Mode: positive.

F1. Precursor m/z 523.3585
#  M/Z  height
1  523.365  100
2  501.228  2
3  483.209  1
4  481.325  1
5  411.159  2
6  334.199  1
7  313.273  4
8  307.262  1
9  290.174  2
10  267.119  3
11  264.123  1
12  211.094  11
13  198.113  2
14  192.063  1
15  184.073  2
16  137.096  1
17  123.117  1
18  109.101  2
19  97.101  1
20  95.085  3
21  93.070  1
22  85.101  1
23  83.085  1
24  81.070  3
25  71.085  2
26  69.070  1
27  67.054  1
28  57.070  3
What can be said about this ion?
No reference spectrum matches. Formula: undetermined. Fragments with one fitting formula: 137.096 C9H13O+, 123.117 C9H15+, 109.101 C8H13+, 97.101 C7H13+, 95.085 C7H11+, 93.070 C7H9+, 85.101 C6H13+, 83.085 C6H11+, 81.070 C6H9+, 71.085 C5H11+, 69.070 C5H9+, 67.054 C5H7+, 57.070 C4H9+. Retention 8.6 min.

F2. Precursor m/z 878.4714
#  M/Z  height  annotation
1  443.226  2
2  285.132  14  C14H21O6+
3  267.122  2
4  225.112  4
5  169.049  30  C8H9O4+
6  139.039  6  C7H7O3+
7  127.039  30  C6H7O3+
8  110.031  3
9  109.028  100  C6H5O2+
10  100.084  3
11  99.080  84  C6H11O+
12  97.028  5  C5H5O2+
13  81.033  8  C5H5O+
14  71.085  40  C5H11+
Which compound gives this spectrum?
Likely formula C42H68O18 ([M+NH4]+, ion C42H72NO18+). Estimated probability 0.83. Retention 8.6 min.

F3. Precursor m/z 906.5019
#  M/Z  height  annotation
1  906.495  26  C44H76NO18+ precursor
2  710.320  12  C31H52NO17+
3  678.294  6  C30H48NO16+
4  435.083  8
5  331.187  7
6  305.980  8
7  285.132  17
8  184.073  8
9  175.132  6  C9H19O3+
10  174.157  15
11  173.153  57  C10H21O2+
12  169.049  27  C8H9O4+
13  127.039  28  C6H7O3+
14  117.091  24  C6H13O2+
15  116.115  9
16  115.112  39  C7H15O+
17  109.101  7  C8H13+
18  109.028  100  C6H5O2+
19  99.080  85  C6H11O+
20  97.101  6  C7H13+
21  97.028  7  C5H5O2+
22  95.085  9  C7H11+
23  93.070  6  C7H9+
24  81.070  10  C6H9+
25  81.033  7  C5H5O+
26  71.085  40  C5H11+
27  69.070  7  C5H9+
28  67.054  7  C5H7+
Which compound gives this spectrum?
Best ion formula, uncertain: C44H76NO18+. Estimated probability 0.69. Retention 8.6 min.

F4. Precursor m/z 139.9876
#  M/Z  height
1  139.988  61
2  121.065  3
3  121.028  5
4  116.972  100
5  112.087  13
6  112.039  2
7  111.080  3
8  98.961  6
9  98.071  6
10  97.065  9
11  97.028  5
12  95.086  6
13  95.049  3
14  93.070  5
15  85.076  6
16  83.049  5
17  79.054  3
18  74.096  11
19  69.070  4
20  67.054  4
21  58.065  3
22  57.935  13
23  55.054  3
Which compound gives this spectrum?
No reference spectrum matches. Formula: undetermined. Retention 8.6 min.

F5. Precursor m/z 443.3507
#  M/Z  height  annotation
1  443.352  58  C29H47O3+ precursor
2  383.293  35  C26H39O2+ loss of C3H8O
3  317.247  21  C21H33O2+
4  300.289  24
5  282.279  19
6  186.185  21
7  169.049  26
8  147.116  15  C11H15+
9  135.117  14  C10H15+
10  133.101  13  C10H13+
11  127.039  62  C6H7O3+
12  123.117  13  C9H15+
13  121.101  16
14  119.085  14  C9H11+
15  109.101  24  C8H13+
16  109.065  61  C7H9O+
17  109.028  100  C6H5O2+
18  107.085  16  C8H11+
19  99.080  34  C6H11O+
20  97.065  73  C6H9O+
21  95.085  34  C7H11+
22  93.070  14  C7H9+
23  83.085  20  C6H11+
24  81.070  31  C6H9+
25  71.085  37  C5H11+
26  69.070  49  C5H9+
27  60.045  50
28  57.070  14  C4H9+
What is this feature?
Likely formula C29H46O3 ([M+H]+, ion C29H47O3+). Estimated probability 0.82. Retention 8.6 min.
Structure candidates for C29H46O3 [M+H]+, most likely first: C=CC(CCC(C)C1CCC2C3CCC4=CC(=O)CCC4(C)C3CCC12C)(OO)C(C)C 24% | CC12CCC(=O)C=C1CCC1C2CCC2(C)C(CCCCCCCCCC(=O)O)CCC12 4% | Testosterone decanoate, CCCCCCCCCC(=O)OC1CCC2C3CCC4=CC(=O)CCC4(C)C3CCC12C 4% | CCC(CCC(C)C1CCC2C3CCC4=CC(=O)CCC4(C)C3CCC12C)C(C)C(=O)O 3% | other 65%

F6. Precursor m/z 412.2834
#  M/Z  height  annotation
1  412.283  60  C26H38NO3+ precursor
2  395.276  5
3  394.273  27  C26H36NO2+ loss of H2O
4  384.289  9  C25H38NO2+ loss of CO
5  269.189  6  C19H25O+
6  243.174  4
7  231.174  10  C16H23O+
8  225.163  10  C17H21+
9  224.164  7  C13H22NO2+
10  217.194  9  C16H25+
11  215.110  6
12  214.107  100
13  213.163  14  C16H21+
14  201.163  5  C15H21+
15  199.148  4
16  196.133  8  C11H18NO2+
17  196.096  10  C10H14NO3+
18  183.120  5
19  182.117  71  C10H16NO2+
20  170.117  17  C9H16NO2+
21  161.132  4  C12H17+
22  143.085  9  C11H11+
23  119.085  5  C9H11+
24  109.101  5  C8H13+
25  97.065  7  C6H9O+
26  95.085  6  C7H11+
27  81.070  3
28  69.070  8  C5H9+
Which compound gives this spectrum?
Composition C26H38NO3+; not identified further. Class: Prenol lipids. Estimated probability 0.99. Retention 8.6 min.

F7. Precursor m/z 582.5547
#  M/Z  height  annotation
1  582.555  67  C35H72N3O3+ precursor
2  565.529  2
3  382.367  5  C24H48NO2+
4  368.351  13  C23H46NO2+
5  311.294  6  C20H39O2+
6  185.173  5
7  184.169  100  C11H22NO+
8  127.111  5  C8H15O+
9  123.117  5  C9H15+
10  102.091  5  C5H12NO+
11  81.070  2
12  72.081  2
13  57.070  2
What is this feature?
Best ion formula, uncertain: C35H72N3O3+. This scan alone may not settle the call. Estimated probability 0.71. Retention 8.6 min.

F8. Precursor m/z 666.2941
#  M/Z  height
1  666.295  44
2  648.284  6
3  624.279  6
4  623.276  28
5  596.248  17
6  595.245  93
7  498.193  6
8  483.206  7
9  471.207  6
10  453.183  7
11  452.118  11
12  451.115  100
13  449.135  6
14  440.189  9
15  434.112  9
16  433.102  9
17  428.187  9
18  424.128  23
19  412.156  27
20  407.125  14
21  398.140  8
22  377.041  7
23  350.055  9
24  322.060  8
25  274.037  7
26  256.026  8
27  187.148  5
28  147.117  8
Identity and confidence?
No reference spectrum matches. Formula: undetermined. Fragments with one fitting formula: 147.117 C11H15+. Retention 8.7 min.

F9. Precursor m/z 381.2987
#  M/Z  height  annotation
1  381.299  100  C23H41O4+ precursor
2  340.188  15
3  338.210  12
4  314.174  18
5  302.174  10
6  296.164  8
7  265.252  17  C18H33O+
8  239.179  14
9  199.148  8  C15H19+
10  178.086  31
11  149.132  11  C11H17+
12  135.117  21  C10H15+
13  123.117  10  C9H15+
14  121.101  23
15  111.116  8  C8H15+
16  109.101  25  C8H13+
17  107.085  12  C8H11+
18  97.101  26  C7H13+
19  95.085  44  C7H11+
20  93.070  11  C7H9+
21  83.085  39  C6H11+
22  81.070  46  C6H9+
23  79.054  8  C6H7+
24  71.085  9  C5H11+
25  69.070  40  C5H9+
26  67.054  25  C5H7+
27  57.070  12  C4H9+
28  55.054  14  C4H7+
What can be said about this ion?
Best ion formula, uncertain: C23H41O4+. Retention 8.7 min.

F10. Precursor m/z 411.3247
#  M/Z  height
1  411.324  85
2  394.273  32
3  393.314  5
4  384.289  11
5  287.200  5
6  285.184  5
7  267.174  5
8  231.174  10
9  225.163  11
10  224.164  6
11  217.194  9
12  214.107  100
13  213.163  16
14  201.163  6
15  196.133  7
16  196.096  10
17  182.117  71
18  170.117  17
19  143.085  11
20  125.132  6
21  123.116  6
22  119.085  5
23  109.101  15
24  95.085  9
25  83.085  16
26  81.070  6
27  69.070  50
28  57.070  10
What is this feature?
Composition C28H43O2+; not identified further. This scan alone may not settle the call. Much of the strong signal is not assigned to this ion. Retention 8.7 min.

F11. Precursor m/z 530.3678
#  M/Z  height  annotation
1  439.268  23
2  411.273  6  C23H39O6+
3  383.205  11
4  337.200  7
5  310.135  4
6  309.132  46
7  291.122  4  C16H19O5+
8  281.138  15  C15H21O5+
9  271.081  7  C12H15O7+
10  263.127  30  C15H19O4+
11  254.074  6
12  253.070  100  C12H13O6+
13  235.132  7  C14H19O3+
14  235.060  28  C12H11O5+
15  225.075  23  C11H13O5+
16  209.080  36  C11H13O4+
17  207.065  42  C11H11O4+
18  191.070  8  C11H11O3+
19  189.054  8  C11H9O3+
20  181.085  11  C10H13O3+
21  181.049  71  C9H9O4+
22  179.070  26  C10H11O3+
23  163.075  36  C10H11O2+
24  161.059  17  C10H9O2+
25  153.054  9  C8H9O3+
26  135.080  7  C9H11O+
27  133.065  6  C9H9O+
28  81.070  3
Identity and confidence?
Likely formula C28H48O8 ([M+NH4]+, ion C28H52NO8+). Estimated probability 0.87. Retention 8.7 min.

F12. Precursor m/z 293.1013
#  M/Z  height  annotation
1  293.101  5  C15H17O6+ precursor
2  275.273  9
3  275.200  9
4  275.091  35  C15H15O5+ loss of H2O
5  258.084  9
6  257.080  100  C15H13O4+ loss of 2 H2O
7  239.070  5  C15H11O3+ loss of 3 H2O
8  231.101  6  C14H15O3+ loss of CH2O3
9  229.085  23  C14H13O3+ loss of CH2O2 + H2O
10  213.090  6  C14H13O2+ loss of CH4O4
11  201.090  6  C13H13O2+ loss of C2H4O4
12  149.132  5
13  135.117  8
14  123.117  9
15  121.101  10
16  111.117  5
17  109.101  17  C8H13+
18  107.085  5  C8H11+
19  97.101  13  C7H13+
20  97.065  5  C6H9O+
21  95.085  22  C7H11+
22  93.070  6  C7H9+
23  83.085  14  C6H11+
24  81.070  23  C6H9+
25  69.070  13  C5H9+
26  67.054  13  C5H7+
27  57.070  6  C4H9+
28  55.054  5  C4H7+
What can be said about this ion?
[M+H]+ of C15H16O6; a weak lead is Altenuene, COc1cc(O)c2c(c1)C1=CC(O)C(O)CC1(C)OC2=O or something close to it. Estimated probability 0.64. Retention 8.7 min.
Structure candidates for C15H16O6 [M+H]+, most likely first: Altenuene, COc1cc(O)c2c(c1)C1=CC(O)C(O)CC1(C)OC2=O 32% | other 68%

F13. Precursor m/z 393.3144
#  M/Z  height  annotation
1  393.313  100  C28H41O+ precursor
2  375.303  20  C28H39+ loss of H2O
3  269.188  11
4  268.182  38  C19H24O+•
5  267.174  11  C19H23O+
6  251.179  7  C19H23+
7  250.169  5
8  249.163  11  C19H21+
9  225.163  9  C17H21+
10  213.163  15  C16H21+
11  211.148  5  C16H19+
12  210.112  5
13  196.096  10
14  182.117  39
15  173.096  21  C12H13O+
16  157.101  8  C12H13+
17  154.050  8
18  150.026  13
19  149.023  25
20  143.085  7  C11H11+
21  109.101  10  C8H13+
22  107.085  5  C8H11+
23  95.085  11  C7H11+
24  83.085  19  C6H11+
25  81.070  10  C6H9+
26  71.085  9  C5H11+
27  69.070  55  C5H9+
28  57.070  16  C4H9+
Best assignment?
Composition C28H41O+; not identified further. This scan alone may not settle the call. Estimated probability 0.95. Retention 8.7 min.

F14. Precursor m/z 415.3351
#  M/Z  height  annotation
1  415.336  48  C23H47N2O2S+ precursor
2  398.270  8
3  339.308  9
4  338.304  66  C21H40NO2+ loss of C2H7NS
5  296.294  7  C19H38NO+
6  271.205  9
7  267.268  14  C18H35O+
8  214.107  16
9  200.091  8
10  170.117  6  C9H16NO2+
11  149.074  100  C5H13N2OS+
12  132.047  22  C5H10NOS+
13  131.063  20  C5H11N2S+
14  120.048  6  C4H10NOS+
15  119.085  5  C9H11+
16  114.037  8  C5H8NS+
17  109.101  9  C8H13+
18  102.037  25  C4H8NS+
19  97.101  8  C7H13+
20  95.085  13  C7H11+
21  85.101  7  C6H13+
22  83.085  7  C6H11+
23  81.070  8  C6H9+
24  78.037  15  C2H8NS+
25  72.044  22  C3H6NO+
26  71.085  10  C5H11+
27  58.065  6  C3H8N+
28  57.070  10  C4H9+
What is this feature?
Best ion formula, uncertain: C23H47N2O2S+. Estimated probability 0.68. Retention 8.7 min.
Structure candidates for C23H46N2O2S [M+H]+, most likely first: CCCCCCCCCCCCCCCCCC(=O)NCCC(=O)NCCS (in silico) 13% | other 87%

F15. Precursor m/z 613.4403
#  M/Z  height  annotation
1  613.440  100  C33H61N2O8+ precursor
2  595.427  3
3  337.234  7
4  336.222  3
5  335.219  22
6  333.202  4  C15H29N2O6+
7  319.224  11
8  317.208  9
9  277.216  3  C18H29O2+
10  201.167  2
11  200.164  17  C11H22NO2+
12  135.117  3  C10H15+
13  133.101  2  C10H13+
14  121.101  4
15  119.085  2  C9H11+
16  109.101  4  C8H13+
17  107.085  3  C8H11+
18  105.070  2  C8H9+
19  95.085  7  C7H11+
20  93.070  4  C7H9+
21  89.060  2
22  83.085  2  C6H11+
23  81.070  7  C6H9+
24  79.054  2  C6H7+
25  71.085  2  C5H11+
26  69.070  3  C5H9+
27  67.054  5  C5H7+
28  60.045  3  C2H6NO+
Which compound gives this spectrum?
Best ion formula, uncertain: C33H61N2O8+. This scan alone may not settle the call. Estimated probability 0.78. Retention 8.7 min.

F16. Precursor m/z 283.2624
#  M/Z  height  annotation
1  265.252  22  C18H33O+ loss of H2O
2  247.242  27  C18H31+ loss of 2 H2O
3  243.079  9
4  242.076  100
5  177.163  10
6  163.148  15
7  149.132  20  C11H17+
8  139.111  13  C9H15O+
9  135.116  32  C10H15+
10  125.096  12  C8H13O+
11  123.117  11  C9H15+
12  121.101  24
13  111.117  17  C8H15+
14  111.080  13  C7H11O+
15  109.101  20  C8H13+
16  107.085  16  C8H11+
17  97.101  43  C7H13+
18  97.065  16  C6H9O+
19  95.085  34  C7H11+
20  93.070  13  C7H9+
21  85.101  20  C6H13+
22  83.085  44  C6H11+
23  81.070  30  C6H9+
24  71.085  33  C5H11+
25  69.070  43  C5H9+
26  67.054  10  C5H7+
27  57.070  43  C4H9+
28  55.054  16  C4H7+
Identity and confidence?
Composition C18H35O2+; not identified further. Class: Fatty Acyls. Estimated probability 1.00. Retention 8.7 min.

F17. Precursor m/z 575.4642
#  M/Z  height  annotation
1  557.455  41  C36H61O4+ loss of H2O
2  389.341  13  C26H45O2+
3  279.231  26  C18H31O2+
4  277.216  17  C18H29O2+
5  161.132  14  C12H17+
6  149.132  15  C11H17+
7  147.117  18  C11H15+
8  137.132  18  C10H17+
9  135.117  20  C10H15+
10  133.101  21  C10H13+
11  123.117  29  C9H15+
12  121.101  30
13  119.085  20  C9H11+
14  109.101  53  C8H13+
15  107.085  23  C8H11+
16  105.070  15  C8H9+
17  97.101  26  C7H13+
18  95.085  100  C7H11+
19  93.070  31  C7H9+
20  85.101  23  C6H13+
21  83.085  33  C6H11+
22  81.070  95  C6H9+
23  79.054  13  C6H7+
24  71.085  30  C5H11+
25  69.070  32  C5H9+
26  67.054  66  C5H7+
27  57.070  33  C4H9+
28  55.054  17  C4H7+
What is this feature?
Best ion formula, uncertain: C36H63O5+. Retention 8.7 min.

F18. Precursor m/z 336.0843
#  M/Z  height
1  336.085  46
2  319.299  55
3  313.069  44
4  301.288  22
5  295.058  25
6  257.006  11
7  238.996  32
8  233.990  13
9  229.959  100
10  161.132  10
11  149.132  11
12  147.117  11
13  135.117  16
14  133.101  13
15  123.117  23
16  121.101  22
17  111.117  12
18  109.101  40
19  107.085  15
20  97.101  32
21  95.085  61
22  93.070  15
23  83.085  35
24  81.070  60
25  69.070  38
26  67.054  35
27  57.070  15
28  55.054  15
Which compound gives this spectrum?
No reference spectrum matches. Formula: undetermined. Fragments with one fitting formula: 135.117 C10H15+, 133.101 C10H13+, 123.117 C9H15+, 111.117 C8H15+, 109.101 C8H13+, 107.085 C8H11+, 97.101 C7H13+, 95.085 C7H11+, 93.070 C7H9+, 83.085 C6H11+, 81.070 C6H9+, 69.070 C5H9+, 67.054 C5H7+, 57.070 C4H9+, 55.054 C4H7+. Retention 8.8 min.

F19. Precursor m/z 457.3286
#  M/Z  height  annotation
1  457.329  71  C29H45O4+ precursor
2  439.318  30
3  415.320  19  C27H43O3+ loss of C2H2O
4  411.325  65  C28H43O2+ loss of CH2O2
5  205.195  19  C15H25+
6  205.122  22  C13H17O2+
7  191.179  19  C14H23+
8  179.070  20  C10H11O3+
9  177.164  24  C13H21+
10  177.091  34  C11H13O2+
11  167.070  35  C9H11O3+
12  165.091  20  C10H13O2+
13  163.148  66  C12H19+
14  161.132  16  C12H17+
15  149.132  65  C11H17+
16  139.075  31  C8H11O2+
17  137.132  33  C10H17+
18  135.117  52  C10H15+
19  133.101  18  C10H13+
20  123.117  50  C9H15+
21  121.101  50
22  109.101  77  C8H13+
23  107.085  42  C8H11+
24  95.085  84  C7H11+
25  93.070  24  C7H9+
26  83.085  26  C6H11+
27  81.070  100  C6H9+
28  69.070  40  C5H9+
What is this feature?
Likely formula C29H44O4 ([M+H]+, ion C29H45O4+). Class: Prenol lipids. Estimated probability 0.80. Retention 8.8 min.

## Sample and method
Species: Alternaria
Acquired on: Q Exactive
Run details: method: C18 reverse phase, positive ESI, Q Exactive; time: 3 weeks; material: fungal culture extract; extract: ethyl acetate
Data set: Chemical and Genetic Fungal Diversity
Accession: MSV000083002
